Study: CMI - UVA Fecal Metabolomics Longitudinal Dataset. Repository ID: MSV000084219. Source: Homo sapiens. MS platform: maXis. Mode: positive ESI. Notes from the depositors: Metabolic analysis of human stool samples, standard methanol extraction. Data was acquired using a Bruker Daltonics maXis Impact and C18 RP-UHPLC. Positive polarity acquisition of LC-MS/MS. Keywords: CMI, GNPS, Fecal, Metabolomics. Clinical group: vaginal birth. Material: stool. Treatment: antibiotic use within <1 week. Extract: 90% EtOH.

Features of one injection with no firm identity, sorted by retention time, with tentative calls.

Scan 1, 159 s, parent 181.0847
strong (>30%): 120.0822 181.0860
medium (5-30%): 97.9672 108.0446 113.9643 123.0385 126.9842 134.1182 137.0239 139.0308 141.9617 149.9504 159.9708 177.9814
Formula: undetermined. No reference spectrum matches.

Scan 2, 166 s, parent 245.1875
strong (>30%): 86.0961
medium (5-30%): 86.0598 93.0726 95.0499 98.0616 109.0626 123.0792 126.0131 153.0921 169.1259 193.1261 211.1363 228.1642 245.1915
Tentative composition C12H25N2O3+.
Possible structures for C12H24N2O3 [M+H]+ (probability): 22% Leucylleucine, CC(C)CC(N)C(=O)NC(CC(C)C)C(=O)O | 4% H-Leu-Ile-OH, CCC(C)C(NC(=O)C(N)CC(C)C)C(=O)O | 74% other
Fragment ions: 86.0598: C4H8NO+ (loss of C8H17NO2) | 86.0961: C5H12N+ (loss of C7H13NO3) | 95.0499: C6H7O+ (loss of C6H18N2O2) | 153.0921: C9H13O2+ (loss of C3H12N2O)

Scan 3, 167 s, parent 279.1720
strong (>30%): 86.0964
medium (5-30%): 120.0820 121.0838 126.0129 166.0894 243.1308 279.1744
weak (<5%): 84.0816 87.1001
[M+H]+ of C15H22N2O3; a weak lead is H-Ile-Phe, CCC(C)C(N)C(=O)NC(Cc1ccccc1)C(=O)O or something close to it. A better scan would help confirm this.
Possible structures for C15H22N2O3 [M+H]+ (probability): 26% H-Ile-Phe, CCC(C)C(N)C(=O)NC(Cc1ccccc1)C(=O)O | 16% H-Leu-Phe-OH, CC(C)CC(N)C(=O)NC(Cc1ccccc1)C(=O)O | 58% other
Fragment ions: 84.0816: C5H10N+ (loss of C10H13NO3) | 86.0964: C5H12N+ (loss of C10H11NO3) | 120.0820: C8H10N+ (loss of C7H13NO3) | 279.1744: precursor

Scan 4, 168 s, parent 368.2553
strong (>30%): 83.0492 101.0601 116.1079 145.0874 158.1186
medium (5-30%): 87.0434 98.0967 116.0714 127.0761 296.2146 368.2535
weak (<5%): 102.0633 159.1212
Tentative composition C19H34N3O4+. A better scan would help confirm this.
Fragment ions: 83.0492: C5H7O+ | 98.0967: C6H12N+ | 101.0601: C5H9O2+ | 116.0714: C5H10NO2+ | 116.1079: C6H14NO+ | 127.0761: C7H11O2+ | 145.0874: C7H13O3+ | 158.1186: C8H16NO2+ | 296.2146: C19H26N3+ (loss of H8O4) | 368.2535: precursor

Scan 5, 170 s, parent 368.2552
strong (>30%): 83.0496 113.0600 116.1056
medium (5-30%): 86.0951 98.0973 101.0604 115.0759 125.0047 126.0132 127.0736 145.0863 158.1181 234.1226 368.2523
C19H34N3O4+; most likely C19H33N3O4 as [M+H]+. No structure assigned. A better scan would help confirm this.
Fragment ions: 83.0496: C5H7O+ | 98.0973: C6H12N+ | 101.0604: C5H9O2+ | 113.0600: C6H9O2+ | 115.0759: C6H11O2+ | 145.0863: C7H13O3+ | 158.1181: C8H16NO2+ | 368.2523: precursor

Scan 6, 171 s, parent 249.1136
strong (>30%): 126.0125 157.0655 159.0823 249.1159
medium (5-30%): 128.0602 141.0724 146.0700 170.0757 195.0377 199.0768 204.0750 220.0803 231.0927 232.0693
Formula: undetermined. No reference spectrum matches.

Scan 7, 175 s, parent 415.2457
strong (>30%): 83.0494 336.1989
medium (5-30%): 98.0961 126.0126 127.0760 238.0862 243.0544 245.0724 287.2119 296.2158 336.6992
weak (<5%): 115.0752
By mass alone: 98.0961 C6H12N+. Formula candidates: C21H39N2O2S2+, score 0.09. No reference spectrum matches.

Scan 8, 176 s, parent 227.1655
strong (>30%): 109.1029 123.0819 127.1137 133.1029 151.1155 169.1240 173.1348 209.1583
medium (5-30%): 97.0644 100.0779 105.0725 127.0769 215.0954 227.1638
The ion is C13H23O3+. Some main peaks are unassigned, so the spectrum may be mixed.

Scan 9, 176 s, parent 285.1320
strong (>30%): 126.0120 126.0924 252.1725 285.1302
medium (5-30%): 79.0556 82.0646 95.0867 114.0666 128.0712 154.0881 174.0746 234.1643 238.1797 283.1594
The ion is C12H22NaO6+. Another ion of the same compound would help confirm this. Some main peaks are unassigned, so the spectrum may be mixed.

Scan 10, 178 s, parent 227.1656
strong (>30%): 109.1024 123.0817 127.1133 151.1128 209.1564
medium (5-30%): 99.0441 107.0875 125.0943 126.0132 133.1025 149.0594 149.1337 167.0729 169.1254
C13H23O3+; most likely C13H22O3 as [M+H]+. No structure assigned.

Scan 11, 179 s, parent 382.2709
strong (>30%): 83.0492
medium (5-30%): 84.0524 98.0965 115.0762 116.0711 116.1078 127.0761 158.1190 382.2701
Formula candidates: C20H36N3O4+, score 0.59. The first would be C20H35N3O4 as [M+H]+. Assuming C20H36N3O4+: peaks explained: 158.1190 C8H16NO2+, 127.0761 C7H11O2+, 116.1078 C6H14NO+, 116.0711 C5H10NO2+, 115.0762 C6H11O2+, 98.0965 C6H12N+, 83.0492 C5H7O+. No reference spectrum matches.

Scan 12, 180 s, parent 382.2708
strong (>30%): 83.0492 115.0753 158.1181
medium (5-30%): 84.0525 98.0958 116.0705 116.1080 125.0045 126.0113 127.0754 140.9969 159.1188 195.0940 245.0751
By mass alone: 116.1080 C6H14NO+, 116.0705 C5H10NO2+. Formula candidates: C20H36N3O4+, score 0.42. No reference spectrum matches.

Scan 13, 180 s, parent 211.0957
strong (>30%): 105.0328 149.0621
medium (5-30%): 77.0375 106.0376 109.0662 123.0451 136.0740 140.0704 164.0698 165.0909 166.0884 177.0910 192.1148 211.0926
The ion is C11H15O4+. A better scan would help confirm this. Some main peaks are unassigned, so the spectrum may be mixed.

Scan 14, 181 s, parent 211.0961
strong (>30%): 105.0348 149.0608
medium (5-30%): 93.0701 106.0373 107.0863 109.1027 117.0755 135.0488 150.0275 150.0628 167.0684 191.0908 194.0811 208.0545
Likely 2-(2-Hydroxyethoxy)ethyl benzoate, O=C(OCCOCCO)c1ccccc1 (C11H14O4, [M+H]+). A better scan would help confirm this.
Possible structures for C11H14O4 [M+H]+ (probability): 71% 2-(2-Hydroxyethoxy)ethyl benzoate, O=C(OCCOCCO)c1ccccc1 | 29% other
Fragment ions: 93.0701: C7H9+ (loss of C4H6O4) | 105.0348: C7H5O+ benzoyl | 107.0863: C8H11+ (loss of C3H4O4) | 149.0608: C9H9O2+ (piece *CCOC(=O)c1ccccc1)

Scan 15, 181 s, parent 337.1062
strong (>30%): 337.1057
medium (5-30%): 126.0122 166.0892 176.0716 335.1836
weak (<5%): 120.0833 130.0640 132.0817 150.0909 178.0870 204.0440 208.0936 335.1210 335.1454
Tentative composition C18H18NaO5+. A better scan would help confirm this.
